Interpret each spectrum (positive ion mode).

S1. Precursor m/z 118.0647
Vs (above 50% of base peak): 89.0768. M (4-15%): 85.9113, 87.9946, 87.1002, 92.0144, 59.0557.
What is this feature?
Best ion formula, uncertain: C8H8N+. This scan alone may not settle the call. Some main peaks are unassigned, so the spectrum may be mixed. Eluted at 8.8 min.

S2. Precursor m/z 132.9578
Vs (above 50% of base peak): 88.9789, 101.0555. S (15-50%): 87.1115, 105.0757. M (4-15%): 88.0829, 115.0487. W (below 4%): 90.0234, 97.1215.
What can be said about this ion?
Likely inorganic or metal-containing ion. This scan alone may not settle the call. (p = 0.64). Eluted at 9.0 min.

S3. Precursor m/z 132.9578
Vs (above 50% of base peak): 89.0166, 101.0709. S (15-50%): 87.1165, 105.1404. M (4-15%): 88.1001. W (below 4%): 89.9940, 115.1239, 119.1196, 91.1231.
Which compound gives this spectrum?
Likely inorganic or metal-containing ion. This scan alone may not settle the call. (p = 0.60). Eluted at 9.0 min.

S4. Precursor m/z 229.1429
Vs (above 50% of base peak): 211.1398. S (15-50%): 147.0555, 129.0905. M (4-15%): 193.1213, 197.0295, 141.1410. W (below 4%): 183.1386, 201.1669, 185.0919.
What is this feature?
Best ion formula, uncertain: C12H21O4+. This scan alone may not settle the call. Some main peaks are unassigned, so the spectrum may be mixed. Eluted at 9.0 min.

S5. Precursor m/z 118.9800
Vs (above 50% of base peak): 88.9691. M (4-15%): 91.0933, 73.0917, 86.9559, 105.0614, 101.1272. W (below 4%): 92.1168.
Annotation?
Likely inorganic or metal-containing ion. This scan alone may not settle the call. (p = 0.78). Eluted at 9.0 min.

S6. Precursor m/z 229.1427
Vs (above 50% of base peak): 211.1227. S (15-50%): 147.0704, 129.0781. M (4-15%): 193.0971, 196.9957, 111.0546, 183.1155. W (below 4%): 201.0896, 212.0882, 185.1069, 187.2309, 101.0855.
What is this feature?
Best ion formula, uncertain: C12H21O4+. This scan alone may not settle the call. Some main peaks are unassigned, so the spectrum may be mixed. Eluted at 9.0 min.

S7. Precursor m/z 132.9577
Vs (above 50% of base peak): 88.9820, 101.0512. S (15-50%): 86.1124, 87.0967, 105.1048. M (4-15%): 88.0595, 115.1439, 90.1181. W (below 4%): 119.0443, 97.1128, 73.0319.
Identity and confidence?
Likely inorganic or metal-containing ion. This scan alone may not settle the call. (p = 0.75). Eluted at 9.0 min.

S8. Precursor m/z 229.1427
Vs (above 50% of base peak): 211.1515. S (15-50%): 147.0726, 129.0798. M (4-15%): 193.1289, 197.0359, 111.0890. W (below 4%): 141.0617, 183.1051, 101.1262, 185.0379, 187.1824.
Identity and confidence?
The ion is C12H21O4+. This scan alone may not settle the call. Some main peaks are unassigned, so the spectrum may be mixed. Eluted at 9.0 min.

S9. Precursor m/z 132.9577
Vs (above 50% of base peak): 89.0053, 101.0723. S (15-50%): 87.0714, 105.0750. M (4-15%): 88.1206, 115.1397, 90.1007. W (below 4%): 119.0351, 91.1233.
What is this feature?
Likely inorganic or metal-containing ion. This scan alone may not settle the call. (p = 0.64). Eluted at 9.0 min.

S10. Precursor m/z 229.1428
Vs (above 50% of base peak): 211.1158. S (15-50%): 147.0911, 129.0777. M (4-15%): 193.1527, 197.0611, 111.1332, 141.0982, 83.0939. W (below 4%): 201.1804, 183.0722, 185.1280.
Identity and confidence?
The ion is C12H21O4+. This scan alone may not settle the call. Some main peaks are unassigned, so the spectrum may be mixed. Eluted at 9.1 min.

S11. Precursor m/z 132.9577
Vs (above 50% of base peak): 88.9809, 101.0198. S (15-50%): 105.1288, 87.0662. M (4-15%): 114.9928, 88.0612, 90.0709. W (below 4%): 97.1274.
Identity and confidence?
Likely inorganic or metal-containing ion. This scan alone may not settle the call. (p = 0.75). Eluted at 9.1 min.

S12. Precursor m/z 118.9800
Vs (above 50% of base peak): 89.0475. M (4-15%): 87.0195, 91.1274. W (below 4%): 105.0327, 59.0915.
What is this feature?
Likely inorganic or metal-containing ion. This scan alone may not settle the call. (p = 0.78). Eluted at 9.1 min.

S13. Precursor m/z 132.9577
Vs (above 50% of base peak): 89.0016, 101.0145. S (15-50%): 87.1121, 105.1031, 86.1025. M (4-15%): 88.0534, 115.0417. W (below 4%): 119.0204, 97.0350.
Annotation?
Likely inorganic or metal-containing ion. This scan alone may not settle the call. (p = 0.66). Eluted at 9.1 min.

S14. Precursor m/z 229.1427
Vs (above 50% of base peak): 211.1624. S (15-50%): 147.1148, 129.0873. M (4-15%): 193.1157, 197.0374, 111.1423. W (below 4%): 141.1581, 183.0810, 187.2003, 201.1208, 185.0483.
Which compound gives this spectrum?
Best ion formula, uncertain: C12H21O4+. This scan alone may not settle the call. Some main peaks are unassigned, so the spectrum may be mixed. Eluted at 9.1 min.

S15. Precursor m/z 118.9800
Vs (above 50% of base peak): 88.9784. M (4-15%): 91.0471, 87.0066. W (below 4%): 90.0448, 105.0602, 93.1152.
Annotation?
Likely inorganic or metal-containing ion. This scan alone may not settle the call. (p = 0.78). Eluted at 9.1 min.

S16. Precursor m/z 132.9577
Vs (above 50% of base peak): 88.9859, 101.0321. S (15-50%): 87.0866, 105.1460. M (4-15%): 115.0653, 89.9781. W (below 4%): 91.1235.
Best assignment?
Likely inorganic or metal-containing ion. This scan alone may not settle the call. (p = 0.74). Eluted at 9.1 min.

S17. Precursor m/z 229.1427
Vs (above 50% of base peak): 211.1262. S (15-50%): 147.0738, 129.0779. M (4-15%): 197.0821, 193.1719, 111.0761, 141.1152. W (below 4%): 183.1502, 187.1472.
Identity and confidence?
Best ion formula, uncertain: C12H21O4+. This scan alone may not settle the call. Some main peaks are unassigned, so the spectrum may be mixed. Eluted at 9.1 min.

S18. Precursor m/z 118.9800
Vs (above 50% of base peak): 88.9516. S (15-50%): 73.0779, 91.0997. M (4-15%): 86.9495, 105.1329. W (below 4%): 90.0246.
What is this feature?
Likely inorganic or metal-containing ion. This scan alone may not settle the call. (p = 0.78). Eluted at 9.1 min.

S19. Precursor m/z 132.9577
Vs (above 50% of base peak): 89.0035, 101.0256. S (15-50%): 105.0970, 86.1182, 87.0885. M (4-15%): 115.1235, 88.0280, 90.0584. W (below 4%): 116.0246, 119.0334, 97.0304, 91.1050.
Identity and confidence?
Likely inorganic or metal-containing ion. This scan alone may not settle the call. (p = 0.72). Eluted at 9.1 min.

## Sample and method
Organism or sample type: Homo sapiens
MS platform: LTQ Orbitrap Velos (Thermo Scientific)
Study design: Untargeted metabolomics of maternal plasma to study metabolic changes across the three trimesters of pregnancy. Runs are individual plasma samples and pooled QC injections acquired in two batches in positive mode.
Material: maternal plasma
Study: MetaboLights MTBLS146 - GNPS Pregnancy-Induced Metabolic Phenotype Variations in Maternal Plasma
Keywords: Homo sapiens
